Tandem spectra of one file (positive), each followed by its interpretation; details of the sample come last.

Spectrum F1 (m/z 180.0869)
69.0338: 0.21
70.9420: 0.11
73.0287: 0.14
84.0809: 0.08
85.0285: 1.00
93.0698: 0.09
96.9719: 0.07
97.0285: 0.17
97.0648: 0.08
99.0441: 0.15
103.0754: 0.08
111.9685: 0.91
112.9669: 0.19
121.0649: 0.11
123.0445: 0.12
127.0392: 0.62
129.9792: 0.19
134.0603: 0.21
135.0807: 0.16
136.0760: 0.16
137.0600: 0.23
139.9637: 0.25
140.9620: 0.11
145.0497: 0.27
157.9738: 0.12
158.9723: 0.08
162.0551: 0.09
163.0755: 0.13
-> C6H14NO5+; most likely C6H10O5 as [M+NH4]+. No structure assigned. RT = 44 s

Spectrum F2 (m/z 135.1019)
55.0183: 0.02
55.9349: 0.03
57.0340: 0.02
59.0496: 0.79 C3H7O+ (C3H8O2 lost)
60.0529: 0.03
73.0287: 0.05 C3H5O2+ (C3H10O lost)
73.0650: 1.00 C4H9O+ (C2H6O2 lost)
74.0239: 0.14
74.0683: 0.04
75.0271: 0.02
79.0544: 0.03
81.0701: 0.02
88.0394: 0.07
89.0597: 0.17 C4H9O2+ (C2H6O lost)
90.9477: 0.03
91.0541: 0.10
91.8878: 0.02
93.0699: 0.02
95.0493: 0.01
95.9131: 0.01
106.0653: 0.01
107.0604: 0.02
107.0856: 0.03
109.0649: 0.04
117.0911: 0.02
118.0655: 0.01
119.0494: 0.02
126.9562: 0.01
-> [M+H]+ of C6H14O3; a weak lead is 2-(2-Ethoxyethoxy)ethanol, CCOCCOCCO or something close to it. Likely class: Organooxygen compounds. Confidence 0.52. RT = 44 s.
Ranked candidates for C6H14O3 [M+H]+: 2-(2-Ethoxyethoxy)ethanol, CCOCCOCCO 45%; other 55%

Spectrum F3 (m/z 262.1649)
70.0654: 0.14
81.0336: 0.12 C5H5O+
84.0445: 0.83
86.0965: 0.84
87.0998: 0.13
101.0599: 0.13 C5H9O2+
102.0550: 0.15
127.0757: 0.21 C7H11O2+
129.0662: 0.11
130.0502: 0.31
132.1022: 0.91
133.1056: 0.14
148.0607: 0.22
151.0756: 0.10 C9H11O2+
163.0866: 0.15
164.9203: 0.27
181.0864: 0.15 C10H13O3+ (C2H11NO2 lost)
183.1017: 0.25 C10H15O3+ (C2H9NO2 lost)
197.1289: 1.00
198.1131: 0.11 C10H16NO3+ (C2H8O2 lost)
198.1321: 0.21
199.0973: 0.16 C10H15O4+ (C2H9NO lost)
201.1125: 0.13 C10H17O4+ (C2H7NO lost)
218.1022: 0.17 C9H16NO5+ (C3H8 lost)
243.1337: 0.76
244.0988: 0.14
244.1375: 0.27
246.1332: 0.11 C11H20NO5+ (CH4 lost)
-> Ion formula C12H24NO5+; adduct and structure open. A better scan would help confirm this. Confidence 0.95. RT = 44 s

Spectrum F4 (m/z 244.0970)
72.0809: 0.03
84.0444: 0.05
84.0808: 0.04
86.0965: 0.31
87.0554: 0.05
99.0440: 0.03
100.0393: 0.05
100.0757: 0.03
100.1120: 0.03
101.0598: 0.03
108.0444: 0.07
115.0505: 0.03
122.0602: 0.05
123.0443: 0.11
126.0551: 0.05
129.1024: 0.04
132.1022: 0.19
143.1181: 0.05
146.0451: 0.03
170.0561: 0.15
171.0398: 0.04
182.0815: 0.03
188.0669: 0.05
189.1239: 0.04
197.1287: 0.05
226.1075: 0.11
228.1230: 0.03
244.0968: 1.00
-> C14H14NO3+; most likely C14H13NO3 as [M+H]+. No structure assigned. RT = 45 s

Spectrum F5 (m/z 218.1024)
71.0494: 0.11 C4H7O+
72.0447: 0.07 C3H6NO+
72.0810: 0.06 C4H10N+
84.0445: 0.34 C4H6NO+
85.0285: 0.06 C4H5O2+
87.0441: 0.08 C4H7O2+
95.0493: 0.05 C6H7O+
102.0550: 0.27 C4H8NO2+
118.0500: 0.29 C4H8NO3+
121.0650: 0.11 C8H9O+ (CH7NO4 lost)
125.0599: 0.08 C7H9O2+ (C2H7NO3 lost)
127.0391: 0.06 C6H7O3+ (C3H9NO2 lost)
130.0502: 1.00 C5H8NO3+ (C4H8O2 lost)
131.0537: 0.05
139.0756: 0.08 C8H11O2+ (CH5NO3 lost)
143.0705: 0.13 C7H11O3+ (C2H5NO2 lost)
148.0606: 0.55 C5H10NO4+ (C4H6O lost)
149.0592: 0.07
154.9419: 0.05
167.0703: 0.18
172.1335: 0.05
172.9431: 0.05
172.9522: 0.08
173.1291: 0.06
185.0811: 0.38
200.1289: 0.04
203.0921: 0.04
218.1026: 0.04 precursor
-> [M+H]+ of C9H15NO5; a weak lead is 2-(butanoylamino)pentanedioic acid, CCCC(=O)NC(CCC(=O)O)C(=O)O or something close to it. Likely class: Carboxylic acids and derivatives. Confidence 0.55. RT = 45 s.
Ranked candidates for C9H15NO5 [M+H]+: 2-(butanoylamino)pentanedioic acid, CCCC(=O)NC(CCC(=O)O)C(=O)O 27%; other 73%

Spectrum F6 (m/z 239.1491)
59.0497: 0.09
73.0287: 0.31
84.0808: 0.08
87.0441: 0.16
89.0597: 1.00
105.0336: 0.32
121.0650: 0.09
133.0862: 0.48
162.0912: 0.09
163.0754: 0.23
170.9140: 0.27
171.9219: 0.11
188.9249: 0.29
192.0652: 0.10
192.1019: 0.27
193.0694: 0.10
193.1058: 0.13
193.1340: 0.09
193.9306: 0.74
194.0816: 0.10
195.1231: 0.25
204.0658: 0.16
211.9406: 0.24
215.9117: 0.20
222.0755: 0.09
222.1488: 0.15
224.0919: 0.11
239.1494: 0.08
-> [M+H]+ of C10H22O6; a weak lead is pentaethylene glycol, OCCOCCOCCOCCOCCO or something close to it. RT = 46 s

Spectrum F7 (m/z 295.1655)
55.0548: 0.09 C4H7+
70.0653: 0.05 C4H8N+
71.0493: 0.07 C4H7O+
72.0810: 0.06 C4H10N+
83.0493: 0.06 C5H7O+
84.0809: 0.21 C5H10N+
86.0964: 0.07 C5H12N+
87.0442: 0.07 C4H7O2+
95.0856: 0.05 C7H11+
96.0444: 0.12 C5H6NO+
97.0649: 0.08 C6H9O+
99.0441: 0.04 C5H7O2+
101.0599: 0.17 C5H9O2+
109.1015: 0.04 C8H13+
124.0758: 0.05 C7H10NO+
130.0866: 0.18 C6H12NO2+
137.0462: 0.14
149.1077: 0.06 C9H13N2+
163.0502: 0.07 C8H7N2O2+
177.1026: 0.08 C10H13N2O+
192.0658: 0.05 C10H10NO3+
195.1132: 0.09 C10H15N2O2+
232.9236: 0.04
244.8860: 0.05
251.1137: 0.20
276.1235: 0.05
276.1406: 0.04
295.1652: 1.00 precursor
-> C15H23N2O4+; most likely C15H22N2O4 as [M+H]+. No structure assigned. A better scan would help confirm this. Confidence 0.74. RT = 46 s

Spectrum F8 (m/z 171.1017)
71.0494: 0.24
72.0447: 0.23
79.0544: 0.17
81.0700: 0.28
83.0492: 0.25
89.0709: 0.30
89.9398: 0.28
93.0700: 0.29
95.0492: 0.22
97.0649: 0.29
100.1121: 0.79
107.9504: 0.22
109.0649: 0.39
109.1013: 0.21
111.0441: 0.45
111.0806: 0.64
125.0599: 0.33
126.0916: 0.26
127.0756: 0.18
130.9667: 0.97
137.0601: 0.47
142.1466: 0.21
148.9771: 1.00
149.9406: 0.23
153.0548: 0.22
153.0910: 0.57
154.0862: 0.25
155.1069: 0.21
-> C9H15O3+; most likely C9H14O3 as [M+H]+. No structure assigned. RT = 46 s

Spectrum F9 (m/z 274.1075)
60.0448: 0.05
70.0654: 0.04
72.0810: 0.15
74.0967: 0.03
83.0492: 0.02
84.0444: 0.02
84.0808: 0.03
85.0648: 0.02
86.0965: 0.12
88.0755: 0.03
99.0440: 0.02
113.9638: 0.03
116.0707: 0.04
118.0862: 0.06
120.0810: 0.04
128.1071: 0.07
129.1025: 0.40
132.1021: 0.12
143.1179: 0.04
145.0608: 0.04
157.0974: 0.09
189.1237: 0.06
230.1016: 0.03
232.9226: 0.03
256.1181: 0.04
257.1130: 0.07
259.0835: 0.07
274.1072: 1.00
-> Low-mass fragments fit 157.0974 C7H13N2O2+, 143.1179 C7H15N2O+, 132.1021 C6H14NO2+, 129.1025 C6H13N2O+, 120.0810 C8H10N+, 118.0862 C5H12NO2+, 116.0707 C5H10NO2+, 99.0440 C5H7O2+, 88.0755 C4H10NO+, 86.0965 C5H12N+, 85.0648 C5H9O+, 84.0808 C5H10N+, 84.0444 C4H6NO+, 83.0492 C5H7O+, 74.0967 C4H12N+, 72.0810 C4H10N+, 70.0654 C4H8N+, 60.0448 C2H6NO+. RT = 47 s

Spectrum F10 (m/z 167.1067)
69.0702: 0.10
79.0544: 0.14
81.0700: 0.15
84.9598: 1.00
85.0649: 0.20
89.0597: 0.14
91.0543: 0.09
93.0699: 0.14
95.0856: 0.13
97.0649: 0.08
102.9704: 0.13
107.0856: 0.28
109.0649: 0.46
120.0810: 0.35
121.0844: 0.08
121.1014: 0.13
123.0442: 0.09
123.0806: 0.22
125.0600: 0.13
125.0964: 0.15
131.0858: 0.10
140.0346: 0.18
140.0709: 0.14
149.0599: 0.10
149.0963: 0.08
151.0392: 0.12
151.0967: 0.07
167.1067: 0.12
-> Precursor loses C2H2O to 125.0964, C3H6 to 125.0600, C2H4O2 to 107.0856, C6H6 to 89.0597. Low-mass fragments fit 149.0963 C10H13O+, 125.0964 C8H13O+, 125.0600 C7H9O2+, 123.0806 C8H11O+, 123.0442 C7H7O2+, 121.1014 C9H13+, 120.0810 C8H10N+, 109.0649 C7H9O+, 107.0856 C8H11+, 97.0649 C6H9O+, 95.0856 C7H11+, 93.0699 C7H9+, 91.0543 C7H7+, 89.0597 C4H9O2+, 85.0649 C5H9O+, 81.0700 C6H9+, 79.0544 C6H7+, 69.0702 C5H9+. RT = 47 s

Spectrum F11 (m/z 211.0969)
70.0654: 0.06
83.0492: 0.05 C5H7O+
87.0441: 0.15 C4H7O2+
89.0597: 0.13 C4H9O2+
93.0699: 0.06 C7H9+
95.0493: 0.06 C6H7O+
105.0336: 0.42 C7H5O+
113.9638: 0.18
121.0649: 0.10 C8H9O+ (C3H6O3 lost)
123.0443: 0.06 C7H7O2+ (C4H8O2 lost)
126.0554: 0.08
131.9748: 0.06
133.0863: 0.06
135.0807: 0.07 C9H11O+ (C2H4O3 lost)
149.0599: 1.00 C9H9O2+ (C2H6O2 lost)
150.0632: 0.13
163.0865: 0.06
166.0863: 0.10
167.0704: 0.75 C9H11O3+ (C2H4O lost)
170.9141: 0.19
181.0860: 0.22 C10H13O3+ (CH2O lost)
187.9171: 0.16
188.9249: 0.17
192.1024: 0.05
193.9305: 0.55
194.0818: 0.09
195.1232: 0.08
211.0956: 0.11 precursor
-> C11H15O4+; most likely C11H14O4 as [M+H]+. No structure assigned. Confidence 0.77. RT = 49 s

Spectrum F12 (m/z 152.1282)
59.0496: 0.04
73.0650: 1.00 C4H9O+ (C2H9NO2 lost)
74.0684: 0.04
79.0544: 0.01
89.0597: 0.37 C4H9O2+ (C2H9NO lost)
90.0630: 0.02
91.0542: 0.01
93.0700: 0.01
95.0492: 0.01
107.0492: 0.01
107.0856: 0.01
111.0805: 0.01
117.0912: 0.08 C6H13O2+ (H2O + NH3 lost)
128.0196: 0.01
129.0202: 0.01
130.0172: 0.02
135.1019: 0.29 C6H15O3+ (NH3 lost)
136.1052: 0.02
-> [M+NH4]+ of C6H14O3, probably 2-(2-Ethoxyethoxy)ethanol, CCOCCOCCO. Likely class: Organooxygen compounds. Confidence 0.80. RT = 49 s.
Ranked candidates for C6H14O3 [M+NH4]+: 2-(2-Ethoxyethoxy)ethanol, CCOCCOCCO 80%; other 20%

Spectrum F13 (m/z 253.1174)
69.0702: 0.14 C5H9+
70.0655: 0.17 C4H8N+
84.0809: 0.49 C5H10N+
87.0441: 0.91 C4H7O2+
89.0597: 0.13 C4H9O2+
99.0438: 0.11 C5H7O2+
103.0390: 0.16 C4H7O3+
124.0762: 0.14 C7H10NO+
124.1123: 0.16 C8H14N+
128.0709: 0.13 C6H10NO2+
131.0706: 0.16 C6H11O3+
131.9746: 0.16
139.0510: 0.11 C6H7N2O2+
140.0346: 0.61 C6H6NO3+
148.1124: 1.00 C10H14N+
160.0758: 0.18 C10H10NO+ (C2H7NO3 lost)
162.0549: 0.30 C9H8NO2+ (C3H9NO2 lost)
175.1232: 0.31 C11H15N2+ (CH2O4 lost)
184.9299: 0.12
202.9407: 0.17
207.9461: 0.11
208.0970: 0.11 C11H14NO3+ (CH3NO lost)
208.1698: 0.40
219.1228: 0.12
229.9274: 0.11
236.0918: 0.12 C12H14NO4+ (NH3 lost)
236.1281: 0.11
253.1170: 0.29 precursor
-> Best ion formula, uncertain: C12H17N2O4+. A better scan would help confirm this. Confidence 0.66. RT = 49 s

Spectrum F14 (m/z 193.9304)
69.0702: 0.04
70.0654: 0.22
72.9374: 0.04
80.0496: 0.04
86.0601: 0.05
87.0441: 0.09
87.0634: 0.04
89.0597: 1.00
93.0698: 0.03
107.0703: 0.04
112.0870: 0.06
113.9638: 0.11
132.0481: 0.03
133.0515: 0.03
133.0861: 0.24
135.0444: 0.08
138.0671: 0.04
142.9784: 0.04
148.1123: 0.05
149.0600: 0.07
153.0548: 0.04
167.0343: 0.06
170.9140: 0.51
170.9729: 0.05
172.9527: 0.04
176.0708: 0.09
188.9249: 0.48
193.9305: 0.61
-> Precursor loses HPO3 to 113.9638. RT = 50 s

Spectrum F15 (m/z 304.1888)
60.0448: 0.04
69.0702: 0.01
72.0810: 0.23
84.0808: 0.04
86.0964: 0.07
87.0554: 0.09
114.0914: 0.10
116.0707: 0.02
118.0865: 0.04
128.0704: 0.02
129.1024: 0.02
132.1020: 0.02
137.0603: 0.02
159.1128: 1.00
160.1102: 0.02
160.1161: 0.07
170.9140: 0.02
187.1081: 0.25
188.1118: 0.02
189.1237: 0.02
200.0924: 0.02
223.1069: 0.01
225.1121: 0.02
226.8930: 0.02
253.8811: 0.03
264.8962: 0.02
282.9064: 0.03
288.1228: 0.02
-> Low-mass fragments fit 114.0914 C6H12NO+, 87.0554 C3H7N2O+, 86.0964 C5H12N+, 72.0810 C4H10N+. RT = 51 s

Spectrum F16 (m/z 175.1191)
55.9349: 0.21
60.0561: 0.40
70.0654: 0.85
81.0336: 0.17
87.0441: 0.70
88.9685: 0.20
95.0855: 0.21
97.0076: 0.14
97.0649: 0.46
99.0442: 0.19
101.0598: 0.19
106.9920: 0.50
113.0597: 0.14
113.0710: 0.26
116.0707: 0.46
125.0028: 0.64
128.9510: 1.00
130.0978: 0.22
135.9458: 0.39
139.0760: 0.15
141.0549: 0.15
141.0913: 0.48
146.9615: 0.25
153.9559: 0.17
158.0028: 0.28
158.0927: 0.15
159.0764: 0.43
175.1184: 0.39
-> Ion formula C6H15N4O2+; adduct and structure open. A better scan would help confirm this. RT = 51 s

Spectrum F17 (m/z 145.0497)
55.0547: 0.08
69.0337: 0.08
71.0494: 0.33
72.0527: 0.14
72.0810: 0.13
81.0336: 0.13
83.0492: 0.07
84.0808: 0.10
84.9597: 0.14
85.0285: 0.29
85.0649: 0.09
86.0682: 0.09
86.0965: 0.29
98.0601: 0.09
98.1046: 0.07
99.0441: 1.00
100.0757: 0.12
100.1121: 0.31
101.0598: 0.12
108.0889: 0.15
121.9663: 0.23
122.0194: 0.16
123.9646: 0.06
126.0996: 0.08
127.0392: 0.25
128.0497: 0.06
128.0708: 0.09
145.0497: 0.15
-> Precursor loses H2O to 127.0392, CH2O2 to 99.0441, C2H4O2 to 85.0285, C2H2O3 to 71.0494. Low-mass fragments fit 127.0392 C6H7O3+, 101.0598 C5H9O2+, 99.0441 C5H7O2+, 85.0649 C5H9O+, 85.0285 C4H5O2+, 83.0492 C5H7O+, 81.0336 C5H5O+, 71.0494 C4H7O+, 69.0337 C4H5O+, 55.0547 C4H7+. RT = 52 s

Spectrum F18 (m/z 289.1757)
55.0547: 0.04 C4H7+
60.0448: 0.08 C2H6NO+
72.0810: 0.05 C4H10N+
81.0337: 0.57 C5H5O+
84.0809: 0.03 C5H10N+
86.0601: 0.06 C4H8NO+
86.0965: 0.23 C5H12N+
87.0553: 0.09 C3H7N2O+
88.0756: 0.05 C4H10NO+
100.0757: 0.04 C5H10NO+
101.0597: 0.19 C5H9O2+
113.0711: 0.03 C5H9N2O+
114.0551: 0.04 C5H8NO2+
126.0914: 0.07 C7H12NO+
128.1072: 0.05 C7H14NO+
131.0818: 0.73 C5H11N2O2+
132.1024: 0.21 C6H14NO2+
159.0765: 0.32 C6H11N2O3+
183.1018: 0.04 C10H15O3+
189.1237: 0.05 C8H17N2O3+
203.1393: 0.04 C9H19N2O3+ (C4H6O2 lost)
205.9899: 0.10
243.9666: 0.04
245.1487: 0.04
249.9797: 0.09
267.9905: 0.08
275.1151: 0.06
289.1758: 1.00 precursor
-> Best ion formula, uncertain: C13H25N2O5+. A better scan would help confirm this. Confidence 0.81. RT = 52 s

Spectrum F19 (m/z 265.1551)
55.0547: 0.05 C4H7+
69.0700: 0.02 C5H9+
70.0653: 0.02 C4H8N+
72.0811: 0.03 C4H10N+
80.0495: 0.02 C5H6N+
81.0698: 0.03 C6H9+
83.0493: 0.03 C5H7O+
83.0855: 0.03 C6H11+
89.0597: 0.03
95.0854: 0.04 C7H11+
97.0648: 0.03 C6H9O+
99.0441: 0.03 C5H7O2+
101.0597: 0.06 C5H9O2+
116.0709: 0.02 C5H10NO2+
122.0715: 0.16
144.0478: 0.04
149.1322: 0.02 C11H17+
165.0909: 0.03 C10H13O2+
165.1023: 0.16 C9H13N2O+
166.1058: 0.03
169.0860: 0.05 C9H13O3+ (C5H8N2 lost)
183.1019: 0.04 C10H15O3+ (C4H6N2 lost)
207.1380: 0.02 C13H19O2+ (CH2N2O lost)
220.1081: 0.12
247.2412: 0.02
248.0919: 0.03
248.1281: 0.05 C14H18NO3+ (NH3 lost)
265.1545: 1.00 precursor
-> Best ion formula, uncertain: C14H21N2O3+. A better scan would help confirm this. Confidence 0.80. RT = 53 s

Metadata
Sample origin: Homo sapiens
Acquired on: Q Exactive
Study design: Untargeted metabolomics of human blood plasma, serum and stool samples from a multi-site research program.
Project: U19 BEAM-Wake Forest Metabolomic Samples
